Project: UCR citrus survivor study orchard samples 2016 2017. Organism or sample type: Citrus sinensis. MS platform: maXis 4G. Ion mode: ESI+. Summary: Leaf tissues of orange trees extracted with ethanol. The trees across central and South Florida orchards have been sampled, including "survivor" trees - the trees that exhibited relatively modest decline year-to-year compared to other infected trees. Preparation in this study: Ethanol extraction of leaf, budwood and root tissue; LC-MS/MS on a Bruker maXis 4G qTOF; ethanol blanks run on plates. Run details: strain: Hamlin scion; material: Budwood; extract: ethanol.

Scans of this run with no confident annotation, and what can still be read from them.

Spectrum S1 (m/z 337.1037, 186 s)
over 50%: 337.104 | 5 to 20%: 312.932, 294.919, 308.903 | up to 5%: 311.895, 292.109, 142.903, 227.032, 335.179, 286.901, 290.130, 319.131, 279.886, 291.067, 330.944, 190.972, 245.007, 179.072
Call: Ion formula probably C20H17O5+. This scan alone may not settle the call.

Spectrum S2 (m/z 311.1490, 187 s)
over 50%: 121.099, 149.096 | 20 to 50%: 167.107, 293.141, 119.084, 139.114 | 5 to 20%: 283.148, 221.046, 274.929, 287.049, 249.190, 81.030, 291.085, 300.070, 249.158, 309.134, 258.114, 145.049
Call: C16H23O6+; most likely C16H22O6 as [M+H]+. No structure assigned. Some main peaks are unassigned, so the spectrum may be mixed.

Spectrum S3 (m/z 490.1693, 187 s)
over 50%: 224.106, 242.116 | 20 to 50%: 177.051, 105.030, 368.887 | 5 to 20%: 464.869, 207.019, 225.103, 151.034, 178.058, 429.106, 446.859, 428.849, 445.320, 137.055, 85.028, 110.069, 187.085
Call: Ion formula probably C24H28NO10+. This scan alone may not settle the call. Some main peaks are unassigned, so the spectrum may be mixed.

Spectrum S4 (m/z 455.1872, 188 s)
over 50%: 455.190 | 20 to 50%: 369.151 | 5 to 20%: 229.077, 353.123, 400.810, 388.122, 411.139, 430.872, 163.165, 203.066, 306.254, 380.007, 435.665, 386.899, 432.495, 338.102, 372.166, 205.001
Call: Ion formula probably C20H32NaO10+. This scan alone may not settle the call.

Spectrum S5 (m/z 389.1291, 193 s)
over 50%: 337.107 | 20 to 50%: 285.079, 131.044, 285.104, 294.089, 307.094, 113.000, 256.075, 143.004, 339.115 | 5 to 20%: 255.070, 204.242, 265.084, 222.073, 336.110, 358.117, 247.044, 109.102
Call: By mass alone: 109.102 C8H13+. No confident formula. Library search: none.

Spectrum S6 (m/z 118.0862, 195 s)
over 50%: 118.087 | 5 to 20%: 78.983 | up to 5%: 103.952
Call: Ion formula probably C5H12NO2+. This scan alone may not settle the call.

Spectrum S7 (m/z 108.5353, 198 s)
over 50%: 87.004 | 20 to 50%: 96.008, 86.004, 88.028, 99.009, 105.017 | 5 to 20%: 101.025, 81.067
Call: No confident formula. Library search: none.

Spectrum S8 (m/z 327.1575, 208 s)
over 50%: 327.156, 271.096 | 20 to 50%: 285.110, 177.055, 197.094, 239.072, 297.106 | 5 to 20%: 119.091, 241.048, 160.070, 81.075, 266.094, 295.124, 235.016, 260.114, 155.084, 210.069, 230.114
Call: Ion formula probably C20H23O4+. This scan alone may not settle the call. Some main peaks are unassigned, so the spectrum may be mixed.

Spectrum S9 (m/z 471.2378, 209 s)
over 50%: 471.239, 393.204 [C25H29O4+ loss of C2H6O3] | 20 to 50%: 351.191, 375.194 [C25H27O3+ loss of C2H8O4], 365.215, 305.185, 335.167, 323.201 [C22H27O2+], 453.230 [C27H33O6+ loss of H2O], 454.229, 289.160 [C21H21O+], 333.188 [C16H29O7+], 321.185 [C22H25O2+], 394.208, 333.148, 263.142 [C19H19O+], 411.213 [C25H31O5+ loss of C2H4O2], 149.096 [C10H13O+]
Call: Ion formula probably C27H35O7+.

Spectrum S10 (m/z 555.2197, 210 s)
over 50%: 555.220 [precursor] | 5 to 20%: 441.188, 511.227 [C27H36NaO8+ loss of CO2], 459.204 [C25H31O8+ loss of C3H5NaO2], 537.208 [C28H34NaO9+ loss of H2O], 442.191 | up to 5%: 304.074, 451.203, 461.208, 477.184 [C26H30NaO7+ loss of C2H6O3], 212.150, 547.002, 512.239, 538.207, 161.059 [C10H9O2+], 386.218, 433.197, 196.083
Call: Ion formula probably C28H36NaO10+.

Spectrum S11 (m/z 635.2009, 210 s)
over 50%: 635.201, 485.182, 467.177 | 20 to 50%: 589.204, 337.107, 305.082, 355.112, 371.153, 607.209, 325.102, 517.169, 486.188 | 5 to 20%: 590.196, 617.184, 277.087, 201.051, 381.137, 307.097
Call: Mass differences fit CO to 607.209. No confident formula. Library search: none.

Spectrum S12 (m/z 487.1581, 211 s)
over 50%: 325.104 [C19H17O5+] | 20 to 50%: 265.087 [C17H13O3+], 307.098 [C19H15O4+], 487.158 [precursor], 293.079 [C18H13O4+] | 5 to 20%: 484.227, 233.058 [C16H9O2+], 326.111, 469.155, 308.098, 250.060, 446.862, 234.065, 186.031, 222.067, 242.081, 237.086, 325.051
Call: The ion is C25H27O10+. This scan alone may not settle the call.

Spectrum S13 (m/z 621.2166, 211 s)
over 50%: 337.108 [C20H17O5+], 355.120 [C20H19O6+] | 20 to 50%: 325.102, 517.166 [C26H29O11+], 201.054 [C12H9O3+] | 5 to 20%: 277.081, 487.156 [C25H27O10+], 137.060 [C8H9O2+], 518.175, 305.081 [C19H13O4+], 290.055, 356.127, 481.155 [C19H29O14+], 265.087 [C17H13O3+], 326.109, 294.088, 233.057 [C16H9O2+], 338.105
Call: Tentatively COc1cc(C2Oc3c(OC)cc(C=CC(=O)OCC4OC(OC(C)(C)C(=O)O)C(O)C(O)C4O)cc3C2CO)ccc1O or a related isomer (C30H36O14, [M+H]+). Likely class: 2-arylbenzofuran flavonoids.
Structure candidates for C30H36O14 [M+H]+, most likely first: COc1cc(C2Oc3c(OC)cc(C=CC(=O)OCC4OC(OC(C)(C)C(=O)O)C(O)C(O)C4O)cc3C2CO)ccc1O (0.55); not listed (0.45)

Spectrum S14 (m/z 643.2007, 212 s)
over 50%: 643.198 [precursor] | 20 to 50%: 557.161 | 5 to 20%: 558.161 | up to 5%: 493.131, 539.143 [C24H27O14+], 229.078, 640.727, 613.480, 261.040 [C13H9O6+], 273.198, 408.077, 569.650, 576.449, 580.214, 465.205, 569.295, 559.169, 584.224
Call: [M+Na]+ of C30H36O14; probably COc1cc(C2Oc3c(OC)cc(C=CC(=O)OCC4OC(OC(C)(C)C(=O)O)C(O)C(O)C4O)cc3C2CO)ccc1O or a near isomer. Likely class: 2-arylbenzofuran flavonoids.
Structure candidates for C30H36O14 [M+Na]+, most likely first: COc1cc(C2Oc3c(OC)cc(C=CC(=O)OCC4OC(OC(C)(C)C(=O)O)C(O)C(O)C4O)cc3C2CO)ccc1O (0.79); not listed (0.21)

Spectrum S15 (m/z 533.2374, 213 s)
over 50%: 533.236 [precursor] | 20 to 50%: 288.085, 273.064, 515.231 [C28H35O9+ loss of H2O], 161.057, 411.215 [C25H31O5+], 429.232, 487.231 [C27H35O8+ loss of CH2O2], 455.207 [C26H31O7+ loss of C2H6O3] | 5 to 20%: 431.205 [C24H31O7+], 369.099, 413.202, 177.055 [C10H9O3+], 229.106 [C11H17O5+], 243.099 [C15H15O3+], 249.109, 385.191, 516.235
Call: Ion formula probably C28H37O10+. This scan alone may not settle the call.

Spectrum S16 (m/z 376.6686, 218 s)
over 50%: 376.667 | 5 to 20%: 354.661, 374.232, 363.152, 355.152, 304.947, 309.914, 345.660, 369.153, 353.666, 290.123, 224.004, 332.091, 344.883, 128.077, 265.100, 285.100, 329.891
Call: Likely inorganic or metal-containing ion. This scan alone may not settle the call.

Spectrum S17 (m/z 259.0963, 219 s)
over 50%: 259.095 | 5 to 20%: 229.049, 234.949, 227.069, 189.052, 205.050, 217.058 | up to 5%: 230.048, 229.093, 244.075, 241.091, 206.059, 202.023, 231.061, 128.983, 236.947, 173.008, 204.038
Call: The ion is C15H15O4+.

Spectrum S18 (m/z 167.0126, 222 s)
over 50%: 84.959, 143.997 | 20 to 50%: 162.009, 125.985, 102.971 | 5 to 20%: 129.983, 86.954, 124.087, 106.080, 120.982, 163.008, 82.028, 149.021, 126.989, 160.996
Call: Likely inorganic or metal-containing ion.

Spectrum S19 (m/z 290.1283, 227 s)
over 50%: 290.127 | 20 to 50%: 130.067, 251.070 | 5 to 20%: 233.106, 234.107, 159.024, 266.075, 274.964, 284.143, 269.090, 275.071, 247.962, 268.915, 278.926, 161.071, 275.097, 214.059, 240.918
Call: Ion formula probably C18H16N3O+. This scan alone may not settle the call.

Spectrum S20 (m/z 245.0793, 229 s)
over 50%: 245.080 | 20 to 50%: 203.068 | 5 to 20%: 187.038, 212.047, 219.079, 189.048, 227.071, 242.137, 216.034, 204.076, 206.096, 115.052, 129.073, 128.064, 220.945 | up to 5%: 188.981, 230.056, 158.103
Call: Ion formula probably C14H13O4+.

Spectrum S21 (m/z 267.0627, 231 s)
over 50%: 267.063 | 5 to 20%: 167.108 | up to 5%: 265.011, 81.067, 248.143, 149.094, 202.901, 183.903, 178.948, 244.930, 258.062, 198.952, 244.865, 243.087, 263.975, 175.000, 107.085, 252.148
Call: The ion is C14H12NaO4+. Another ion of the same compound would help confirm this.

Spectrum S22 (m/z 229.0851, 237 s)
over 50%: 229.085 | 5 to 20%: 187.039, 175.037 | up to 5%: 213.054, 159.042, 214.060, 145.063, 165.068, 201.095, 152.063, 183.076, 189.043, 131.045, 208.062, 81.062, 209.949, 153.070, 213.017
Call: Ion formula probably C14H13O3+.

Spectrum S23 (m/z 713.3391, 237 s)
over 50%: 713.340 [precursor] | 20 to 50%: 685.350 [C36H45N8O6+ loss of CO] | 5 to 20%: 159.091 [C10H11N2+], 686.343, 381.187, 353.197, 284.140 [C16H18N3O2+], 528.268, 256.144 [C15H18N3O+], 614.301 [C34H40N5O6+ loss of C3H5N3O], 144.080 [C10H10N+], 212.103 [C9H14N3O3+], 126.052 | up to 5%: 431.206, 687.336, 185.106 [C12H13N2+], 285.140, 668.996
Call: C37H45N8O7+; most likely C37H44N8O7 as [M+H]+. No structure assigned. Likely class: Carboxylic acids and derivatives. This scan alone may not settle the call.
Structure candidates for C37H44N8O7 [M+H]+, most likely first: CC1NC(=O)CNC(=O)CNC(=O)C(Cc2ccccc2)NC(=O)C(Cc2c[nH]c3ccccc23)NC(=O)C2CCCN2C(=O)C2CCCN2C1=O (in silico) (0.19); not listed (0.81)

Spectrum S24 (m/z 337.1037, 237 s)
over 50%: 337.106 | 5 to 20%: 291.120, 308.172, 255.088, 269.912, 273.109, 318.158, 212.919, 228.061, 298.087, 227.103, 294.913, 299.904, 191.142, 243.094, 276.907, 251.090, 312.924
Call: The ion is C18H18NaO5+. Another ion of the same compound would help confirm this.

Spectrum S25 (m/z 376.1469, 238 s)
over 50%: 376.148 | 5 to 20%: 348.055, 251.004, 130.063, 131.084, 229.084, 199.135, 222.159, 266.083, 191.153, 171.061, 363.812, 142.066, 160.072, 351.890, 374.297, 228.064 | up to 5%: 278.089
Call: Ion formula probably C18H22N3O6+. This scan alone may not settle the call.
